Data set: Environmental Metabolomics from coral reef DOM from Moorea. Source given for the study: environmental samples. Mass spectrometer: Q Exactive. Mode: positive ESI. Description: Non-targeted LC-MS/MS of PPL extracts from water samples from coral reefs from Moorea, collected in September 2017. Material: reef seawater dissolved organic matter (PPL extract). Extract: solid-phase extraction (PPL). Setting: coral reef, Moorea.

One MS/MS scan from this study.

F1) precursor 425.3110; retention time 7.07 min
strong (>30%): 117.0912 [C6H13O2+] 175.1331 [C9H19O3+] 283.1442
medium (5-30%): 99.0443 [C5H7O2+] 115.0756 [C6H11O2+] 191.0825 203.0817 341.1882
weak (<5%): 81.0700 89.0597 93.0698 105.0703 107.0859 109.0658 109.1011 [C8H13+] 119.0860 131.0850 135.0803 [C9H11O+] 145.1015 [C11H13+] 147.0810 157.1014 159.1178 177.0908 189.1287 191.1420 203.1067 361.2037 389.1953
Interpretation: Likely PPG (7), CC(O)COC(C)COC(C)COC(C)COC(C)COC(C)COC(C)CO or a close isomer (C21H44O8, [M+H]+). (p = 0.75).
Chance of each structure for C21H44O8 [M+H]+: PPG (7), CC(O)COC(C)COC(C)COC(C)COC(C)COC(C)COC(C)CO (0.36); none of these (0.64)
